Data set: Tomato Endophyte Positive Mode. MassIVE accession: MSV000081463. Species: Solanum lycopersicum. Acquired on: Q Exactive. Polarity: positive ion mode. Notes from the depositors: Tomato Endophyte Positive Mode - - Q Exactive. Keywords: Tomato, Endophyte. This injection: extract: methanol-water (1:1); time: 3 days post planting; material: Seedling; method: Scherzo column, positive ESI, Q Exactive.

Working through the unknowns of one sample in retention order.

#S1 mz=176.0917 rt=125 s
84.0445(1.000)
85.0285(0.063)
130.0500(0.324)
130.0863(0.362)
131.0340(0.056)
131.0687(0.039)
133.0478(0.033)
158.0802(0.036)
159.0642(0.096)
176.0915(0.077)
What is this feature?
[M+H]+ of C7H13NO4, probably Poly(gamma-ethyl L-glutamate), CCOC(=O)CCC(N)C(=O)O. Likely class: Carboxylic acids and derivatives.
Possible structures for C7H13NO4 [M+H]+ (probability): 0.77 Poly(gamma-ethyl L-glutamate), CCOC(=O)CCC(N)C(=O)O; 0.23 something else
Peaks: m/z 84.0445 C4H6NO+; m/z 85.0285 C4H5O2+; m/z 130.0500 C5H8NO3+; m/z 130.0863 C6H12NO2+; m/z 131.0340 C5H7O4+; m/z 176.0915 precursor

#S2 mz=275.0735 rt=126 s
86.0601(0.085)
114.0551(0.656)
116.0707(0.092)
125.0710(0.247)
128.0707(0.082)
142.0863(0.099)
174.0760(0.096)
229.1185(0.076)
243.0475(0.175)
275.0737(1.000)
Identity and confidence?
Losses from the precursor: CH4O to 243.0475. Fragments with one fitting formula: 128.0707 C6H10NO2+, 125.0710 C6H9N2O+, 116.0707 C5H10NO2+, 114.0551 C5H8NO2+, 86.0601 C4H8NO+. Ranked ion formulas (unconfirmed): C7H11N6O6+, score 0.13. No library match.

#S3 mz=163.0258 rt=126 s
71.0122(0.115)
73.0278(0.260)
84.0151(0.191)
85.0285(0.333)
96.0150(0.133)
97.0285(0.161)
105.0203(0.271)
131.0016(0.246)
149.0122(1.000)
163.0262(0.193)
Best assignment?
Fragments with one fitting formula: 97.0285 C5H5O2+, 85.0285 C4H5O2+, 73.0278 C3H5O2+, 71.0122 C3H3O2+. No confident formula. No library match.

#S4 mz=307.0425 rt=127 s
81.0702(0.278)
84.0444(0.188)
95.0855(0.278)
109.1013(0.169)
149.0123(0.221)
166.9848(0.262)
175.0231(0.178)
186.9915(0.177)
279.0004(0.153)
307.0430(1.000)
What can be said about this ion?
Fragments with one fitting formula: 95.0855 C7H11+, 84.0444 C4H6NO+, 81.0702 C6H9+. Possible markers: 84.0444 (glutamate or glutamine fragment). No confident formula. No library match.

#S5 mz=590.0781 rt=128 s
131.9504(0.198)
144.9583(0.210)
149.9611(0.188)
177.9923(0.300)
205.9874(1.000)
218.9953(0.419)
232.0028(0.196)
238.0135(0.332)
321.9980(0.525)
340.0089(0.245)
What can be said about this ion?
Ranked ion formulas (unconfirmed): C17H26N3O16P2+, score 0.86. If right, neutral C17H25N3O16P2, [M+H]+. Assuming C17H26N3O16P2+: fragment formulas: 232.0028 C6H8N3O3P2+, 205.9874 C4H6N3O3P2+. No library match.

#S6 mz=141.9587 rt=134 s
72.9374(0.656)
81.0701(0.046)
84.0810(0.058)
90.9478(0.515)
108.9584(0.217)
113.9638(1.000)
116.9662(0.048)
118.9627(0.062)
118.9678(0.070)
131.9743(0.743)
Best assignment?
Likely inorganic or metal-containing ion.

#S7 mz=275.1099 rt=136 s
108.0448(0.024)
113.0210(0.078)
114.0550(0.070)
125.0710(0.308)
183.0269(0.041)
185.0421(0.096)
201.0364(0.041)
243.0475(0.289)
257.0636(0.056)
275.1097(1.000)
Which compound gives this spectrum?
Ion formula C10H20NaO7+; adduct and structure open. A better scan would help confirm this.

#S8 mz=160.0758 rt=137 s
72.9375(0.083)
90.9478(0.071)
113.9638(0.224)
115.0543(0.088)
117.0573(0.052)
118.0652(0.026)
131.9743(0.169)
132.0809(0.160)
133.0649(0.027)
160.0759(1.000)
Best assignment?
Ion formula C10H10NO+; adduct and structure open.

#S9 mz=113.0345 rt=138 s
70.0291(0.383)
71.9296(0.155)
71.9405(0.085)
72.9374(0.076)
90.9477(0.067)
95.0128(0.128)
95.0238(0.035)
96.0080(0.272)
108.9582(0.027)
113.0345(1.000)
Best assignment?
[M+H]+ of C4H4N2O2, probably Uracil, O=c1cc[nH]c(=O)[nH]1. A better scan would help confirm this.
Possible structures for C4H4N2O2 [M+H]+ (probability): 0.80 Uracil, O=c1cc[nH]c(=O)[nH]1; 0.20 something else
Peaks: m/z 70.0291 C3H4NO+; m/z 95.0238 C4H3N2O+; m/z 96.0080 C4H2NO2+; m/z 113.0345 precursor

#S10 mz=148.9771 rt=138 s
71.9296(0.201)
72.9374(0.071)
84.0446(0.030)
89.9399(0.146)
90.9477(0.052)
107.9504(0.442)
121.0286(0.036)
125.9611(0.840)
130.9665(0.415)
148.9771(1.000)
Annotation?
Reads as iron adduct ion (FeC2H7NO3+).

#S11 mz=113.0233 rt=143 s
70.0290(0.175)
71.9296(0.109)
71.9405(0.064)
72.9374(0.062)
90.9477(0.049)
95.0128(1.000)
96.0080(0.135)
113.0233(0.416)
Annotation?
[M+H]+ of C5H4O3; a weak lead is 2-Furoic acid, O=C(O)c1ccco1 or something close to it.
Possible structures for C5H4O3 [M+H]+ (probability): 0.42 2-Furoic acid, O=C(O)c1ccco1; 0.03 3-Furoic acid, O=C(O)c1ccoc1; 0.55 something else
Peaks: m/z 95.0128 C5H3O2+; m/z 113.0233 precursor

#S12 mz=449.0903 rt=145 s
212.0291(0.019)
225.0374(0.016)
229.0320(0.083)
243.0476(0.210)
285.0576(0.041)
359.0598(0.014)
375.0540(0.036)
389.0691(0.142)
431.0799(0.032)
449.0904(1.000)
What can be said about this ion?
Best ion formula, uncertain: C15H22NaO14+.
Peaks: m/z 225.0374 C8H10NaO6+; m/z 229.0320 C7H10NaO7+; m/z 243.0476 C8H12NaO7+; m/z 285.0576 C10H14NaO8+; m/z 389.0691 C13H18NaO12+; m/z 431.0799 C15H20NaO13+; m/z 449.0904 precursor

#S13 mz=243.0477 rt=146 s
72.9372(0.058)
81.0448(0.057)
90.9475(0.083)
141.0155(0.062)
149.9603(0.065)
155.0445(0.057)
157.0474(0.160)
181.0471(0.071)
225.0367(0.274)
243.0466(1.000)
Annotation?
Best ion formula, uncertain: C8H12NaO7+.

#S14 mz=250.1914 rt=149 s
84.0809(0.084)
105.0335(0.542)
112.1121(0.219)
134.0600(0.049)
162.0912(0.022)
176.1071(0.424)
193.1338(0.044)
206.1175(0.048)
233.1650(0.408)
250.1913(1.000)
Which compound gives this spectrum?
[M+H]+ of C14H23N3O, probably N-[4-(3-aminopropylamino)butyl]benzamide, NCCCNCCCCNC(=O)c1ccccc1.
Possible structures for C14H23N3O [M+H]+ (probability): 0.75 N-[4-(3-aminopropylamino)butyl]benzamide, NCCCNCCCCNC(=O)c1ccccc1; 0.25 something else
Peaks: m/z 84.0809 C5H10N+; m/z 105.0335 C7H5O+ benzoyl; m/z 112.1121 C7H14N+; m/z 134.0600 C8H8NO+ (*CNC(=O)c1ccccc1); m/z 162.0912 C10H12NO+ (*CCCNC(=O)c1ccccc1); m/z 176.1071 C11H14NO+ (*CCCCNC(=O)c1ccccc1); m/z 193.1338 C11H17N2O+ (*NCCCCNC(=O)c1ccccc1); m/z 233.1650 C14H21N2O+; m/z 250.1913 precursor

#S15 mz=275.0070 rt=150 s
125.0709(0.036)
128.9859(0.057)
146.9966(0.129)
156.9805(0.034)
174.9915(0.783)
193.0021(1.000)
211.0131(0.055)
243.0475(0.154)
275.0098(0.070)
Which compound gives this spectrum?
Likely metal adduct ion.

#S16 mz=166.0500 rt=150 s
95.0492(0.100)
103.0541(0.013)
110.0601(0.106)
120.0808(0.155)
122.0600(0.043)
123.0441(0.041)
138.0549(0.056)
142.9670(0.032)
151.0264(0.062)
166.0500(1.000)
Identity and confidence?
Likely formula C8H7NO3 ([M+H]+, ion C8H8NO3+).
Possible structures for C8H7NO3 [M+H]+ (probability): 0.46 Coixol, COc1ccc2nc(O)oc2c1; 0.11 5-methoxy-3H-1,3-benzoxazol-2-one, COc1ccc2oc(=O)[nH]c2c1; 0.43 something else
Peaks: m/z 95.0492 C6H7O+; m/z 110.0601 C6H8NO+; m/z 122.0600 C7H8NO+; m/z 123.0441 C7H7O2+; m/z 138.0549 C7H8NO2+; m/z 151.0264 C7H5NO3+•; m/z 166.0500 precursor

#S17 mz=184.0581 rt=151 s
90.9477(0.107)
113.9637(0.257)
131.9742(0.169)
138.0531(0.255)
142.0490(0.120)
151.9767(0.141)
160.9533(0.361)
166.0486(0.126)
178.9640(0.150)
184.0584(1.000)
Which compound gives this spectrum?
Likely formula C6H11NO4 ([M+Na]+, ion C6H11NNaO4+).

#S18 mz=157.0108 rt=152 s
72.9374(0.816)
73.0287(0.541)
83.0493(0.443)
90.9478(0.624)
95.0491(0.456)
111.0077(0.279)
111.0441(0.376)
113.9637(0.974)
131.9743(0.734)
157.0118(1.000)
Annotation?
Best ion formula, uncertain: C4H6NaO5+. A better scan would help confirm this. Much of the strong signal is not assigned to this ion.

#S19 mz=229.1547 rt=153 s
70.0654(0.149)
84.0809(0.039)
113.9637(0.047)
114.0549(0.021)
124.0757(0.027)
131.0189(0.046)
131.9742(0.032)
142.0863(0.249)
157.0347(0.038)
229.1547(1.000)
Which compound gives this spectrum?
Best ion formula, uncertain: C11H21N2O3+. A better scan would help confirm this.
Possible structures for C11H20N2O3 [M]+ (probability): 0.27 Tmap, CC(C(=O)N1CCCC1C(=O)[O-])[N+](C)(C)C; 0.73 something else
Peaks: m/z 70.0654 C4H8N+; m/z 84.0809 C5H10N+; m/z 114.0549 C5H8NO2+; m/z 124.0757 C7H10NO+; m/z 142.0863 C7H12NO2+; m/z 229.1547 precursor

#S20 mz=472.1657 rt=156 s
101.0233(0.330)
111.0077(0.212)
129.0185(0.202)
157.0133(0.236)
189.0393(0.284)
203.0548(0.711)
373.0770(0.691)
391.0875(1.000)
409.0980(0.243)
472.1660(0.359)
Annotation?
Likely formula C17H26O14 ([M+NH4]+, ion C17H30NO14+).
Peaks: m/z 101.0233 C4H5O3+; m/z 111.0077 C5H3O3+; m/z 129.0185 C5H5O4+; m/z 157.0133 C6H5O5+; m/z 189.0393 C7H9O6+; m/z 203.0548 C8H11O6+; m/z 373.0770 C15H17O11+; m/z 391.0875 C15H19O12+; m/z 409.0980 C15H21O13+; m/z 472.1660 precursor

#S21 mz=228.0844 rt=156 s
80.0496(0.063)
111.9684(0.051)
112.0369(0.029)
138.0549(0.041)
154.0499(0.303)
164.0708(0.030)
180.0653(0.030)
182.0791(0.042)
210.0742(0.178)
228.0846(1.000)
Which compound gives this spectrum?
Likely formula C8H15NO5 ([M+Na]+, ion C8H15NNaO5+).
Peaks: m/z 80.0496 C5H6N+; m/z 112.0369 C3H7NNaO2+; m/z 138.0549 C7H8NO2+; m/z 154.0499 C7H8NO3+; m/z 182.0791 C7H13NNaO3+; m/z 210.0742 C8H13NNaO4+; m/z 228.0846 precursor

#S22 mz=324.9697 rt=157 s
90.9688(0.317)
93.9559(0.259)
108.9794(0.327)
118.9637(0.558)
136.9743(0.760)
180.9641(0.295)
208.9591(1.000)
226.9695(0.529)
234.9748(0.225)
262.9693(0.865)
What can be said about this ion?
Likely inorganic or metal-containing ion.

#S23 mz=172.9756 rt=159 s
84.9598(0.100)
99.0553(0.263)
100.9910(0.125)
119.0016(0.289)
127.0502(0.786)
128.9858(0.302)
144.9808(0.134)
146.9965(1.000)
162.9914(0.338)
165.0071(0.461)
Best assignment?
Reads as calcium adduct ion (CaC4H5O5+).

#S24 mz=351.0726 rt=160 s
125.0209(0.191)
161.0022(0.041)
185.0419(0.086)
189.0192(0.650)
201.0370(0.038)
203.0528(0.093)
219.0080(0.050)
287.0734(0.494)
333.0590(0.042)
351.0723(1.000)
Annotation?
Best ion formula, uncertain: C11H20NaO9S+.
Possible structures for C11H20O9S [M+Na]+ (probability): 0.11 C[S+]([O-])CCC(OC1OC(CO)C(O)C(O)C1O)C(=O)O (in silico); 0.89 something else
Peaks: m/z 125.0209 C4H6NaO3+; m/z 185.0419 C6H10NaO5+; m/z 189.0192 C5H10NaO4S+; m/z 201.0370 C6H10NaO6+; m/z 203.0528 C6H12NaO6+; m/z 287.0734 C10H16NaO8+; m/z 351.0723 precursor

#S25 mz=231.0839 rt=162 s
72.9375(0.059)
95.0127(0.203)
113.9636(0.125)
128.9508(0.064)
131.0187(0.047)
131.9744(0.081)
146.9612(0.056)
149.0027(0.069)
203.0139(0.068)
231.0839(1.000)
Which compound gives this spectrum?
Best ion formula, uncertain: C8H16NaO6+. This ion alone may not settle the call.

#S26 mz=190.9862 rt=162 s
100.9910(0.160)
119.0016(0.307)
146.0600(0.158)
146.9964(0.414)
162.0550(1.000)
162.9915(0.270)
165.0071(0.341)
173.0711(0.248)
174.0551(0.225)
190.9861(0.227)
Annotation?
Reads as calcium adduct ion (CaC4H7O6+). A better scan would help confirm this.

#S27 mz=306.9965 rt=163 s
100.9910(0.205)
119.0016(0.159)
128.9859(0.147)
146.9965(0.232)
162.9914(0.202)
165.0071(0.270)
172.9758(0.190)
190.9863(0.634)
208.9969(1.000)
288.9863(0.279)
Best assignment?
Reads as calcium adduct ion (CaC8H11O10+).

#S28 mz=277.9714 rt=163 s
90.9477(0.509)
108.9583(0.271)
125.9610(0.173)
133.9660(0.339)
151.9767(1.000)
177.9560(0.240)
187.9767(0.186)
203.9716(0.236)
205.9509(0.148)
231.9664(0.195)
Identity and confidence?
Likely inorganic or metal-containing ion.

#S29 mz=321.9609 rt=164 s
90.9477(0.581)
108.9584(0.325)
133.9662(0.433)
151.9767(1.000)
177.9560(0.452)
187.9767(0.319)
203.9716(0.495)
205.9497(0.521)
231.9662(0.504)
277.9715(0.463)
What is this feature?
Likely inorganic or metal-containing ion.

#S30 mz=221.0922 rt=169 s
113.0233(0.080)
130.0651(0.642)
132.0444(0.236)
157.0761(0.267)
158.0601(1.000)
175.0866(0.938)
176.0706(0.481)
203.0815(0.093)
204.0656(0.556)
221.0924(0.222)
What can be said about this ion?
[M+H]+ of C11H12N2O3; best candidate, uncertain: Oxindolylalanine, NC(CC1C(=O)Nc2ccccc21)C(=O)O.
Possible structures for C11H12N2O3 [M+H]+ (probability): 0.59 Oxindolylalanine, NC(CC1C(=O)Nc2ccccc21)C(=O)O; 0.04 2-amino-3-(5-hydroxy-1H-indol-4-yl)propanoic acid, NC(Cc1c(O)ccc2[nH]ccc12)C(=O)O; 0.03 3-(4-oxo-2,3-dihydro-1H-quinazolin-2-yl)propanoic acid, O=C(O)CCC1NC(=O)c2ccccc2N1; 0.34 something else
Peaks: m/z 113.0233 C5H5O3+; m/z 130.0651 C9H8N+; m/z 132.0444 C8H6NO+; m/z 157.0761 C10H9N2+; m/z 158.0601 C10H8NO+; m/z 175.0866 C10H11N2O+; m/z 176.0706 C10H10NO2+; m/z 203.0815 C11H11N2O2+; m/z 204.0656 C11H10NO3+; m/z 221.0924 precursor

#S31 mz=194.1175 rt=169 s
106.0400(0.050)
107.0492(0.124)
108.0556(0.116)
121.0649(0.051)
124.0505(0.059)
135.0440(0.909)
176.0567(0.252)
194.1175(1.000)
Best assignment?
Best ion formula, uncertain: C11H16NO2+.
Peaks: m/z 107.0492 C7H7O+; m/z 121.0649 C8H9O+; m/z 135.0440 C8H7O2+; m/z 194.1175 precursor

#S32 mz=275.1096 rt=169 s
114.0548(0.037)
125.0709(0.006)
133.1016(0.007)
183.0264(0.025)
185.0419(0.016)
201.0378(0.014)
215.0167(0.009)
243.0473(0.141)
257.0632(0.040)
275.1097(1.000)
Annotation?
Ion formula C10H20NaO7+; adduct and structure open. A better scan would help confirm this.

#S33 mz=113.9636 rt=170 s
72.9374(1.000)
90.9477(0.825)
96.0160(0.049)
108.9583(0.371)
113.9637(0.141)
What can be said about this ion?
Reads as iron adduct ion (FeC2H4NO+).

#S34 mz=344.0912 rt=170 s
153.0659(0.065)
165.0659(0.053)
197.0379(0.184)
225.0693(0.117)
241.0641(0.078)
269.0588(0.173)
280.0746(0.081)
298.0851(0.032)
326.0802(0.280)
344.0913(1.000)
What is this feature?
Likely formula C13H17N3O6S ([M+H]+, ion C13H18N3O6S+).
Peaks: m/z 153.0659 C7H9N2O2+; m/z 165.0659 C8H9N2O2+; m/z 197.0379 C8H9N2O2S+; m/z 225.0693 C10H13N2O2S+; m/z 241.0641 C10H13N2O3S+; m/z 269.0588 C11H13N2O4S+; m/z 280.0746 C12H14N3O3S+; m/z 298.0851 C12H16N3O4S+; m/z 326.0802 C13H16N3O5S+; m/z 344.0913 precursor
